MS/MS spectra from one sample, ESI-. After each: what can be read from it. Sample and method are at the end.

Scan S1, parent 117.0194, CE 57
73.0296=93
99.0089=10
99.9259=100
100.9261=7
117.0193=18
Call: [M-H]- of C4H6O4, probably Succinic acid, O=C(O)CCC(=O)O. (p = 0.75) The spectrum may be mixed. Observed at 7.0 min.
Candidates for C4H6O4 [M-H]-, with the chance of each: Succinic acid, O=C(O)CCC(=O)O, p=75% | none of these, p=25%
Peaks: 117.0193 C4H5O4- precursor | 99.0089 C4H3O3- (loss of H2O) | 73.0296 C3H5O2- (loss of CO2)

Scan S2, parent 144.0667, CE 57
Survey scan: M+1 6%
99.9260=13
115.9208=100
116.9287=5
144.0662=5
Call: Best ion formula, uncertain: C6H10NO3-. A better scan would help confirm this. Much of the strong signal is not assigned to this ion. Observed at 6.9 min.

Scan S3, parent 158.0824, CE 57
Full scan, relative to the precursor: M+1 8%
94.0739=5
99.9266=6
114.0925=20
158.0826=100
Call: Ion C7H12NO3-, likely [M-H]- of C7H13NO3; structure open. (p = 0.90). Observed at 7.0 min.
Peaks: 158.0826 C7H12NO3- precursor | 114.0925 C6H12NO- (loss of CO2)

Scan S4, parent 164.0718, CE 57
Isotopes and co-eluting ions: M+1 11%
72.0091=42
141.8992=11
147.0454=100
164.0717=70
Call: Ion C9H10NO2-, likely [M-H]- of C9H11NO2; structure open. (p = 0.83). Observed at 6.9 min.
Candidates for C9H11NO2 [M-H]-, with the chance of each: Phenylalanine, NC(Cc1ccccc1)C(=O)O, p=10% | none of these, p=90%
Peaks: 164.0717 C9H10NO2- precursor | 147.0454 C9H7O2- (loss of NH3) | 72.0091 C2H2NO2- (loss of C7H8)

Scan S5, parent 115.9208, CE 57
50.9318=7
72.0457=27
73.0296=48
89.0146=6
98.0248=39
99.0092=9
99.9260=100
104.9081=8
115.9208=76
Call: No formula scored well. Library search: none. Observed at 7.0 min.

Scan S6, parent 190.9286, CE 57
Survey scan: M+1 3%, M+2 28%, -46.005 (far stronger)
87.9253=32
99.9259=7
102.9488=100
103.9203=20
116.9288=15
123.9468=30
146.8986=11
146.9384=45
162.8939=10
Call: Likely inorganic or metal-containing ion. (p = 0.80). Observed at 7.0 min.

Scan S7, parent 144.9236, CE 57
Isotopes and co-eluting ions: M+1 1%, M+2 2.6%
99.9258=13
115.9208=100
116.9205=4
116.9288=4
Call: Likely inorganic or metal-containing ion. (p = 0.80). Observed at 7.0 min.

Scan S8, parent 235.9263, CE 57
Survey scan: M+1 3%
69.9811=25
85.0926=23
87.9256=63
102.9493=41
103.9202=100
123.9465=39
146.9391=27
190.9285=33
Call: Likely inorganic or metal-containing ion. (p = 0.80). Observed at 6.9 min.

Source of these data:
Organism listed for the study: Eggerthella lenta
Acquired on: Thermo Q Exactive HF hybrid Orbitrap
Sample: arg group: HR; strain: c; chromatography: HILIC; ACQUITY UPLC BEH Amide (150 x 2.1mm,1.7um)
Study: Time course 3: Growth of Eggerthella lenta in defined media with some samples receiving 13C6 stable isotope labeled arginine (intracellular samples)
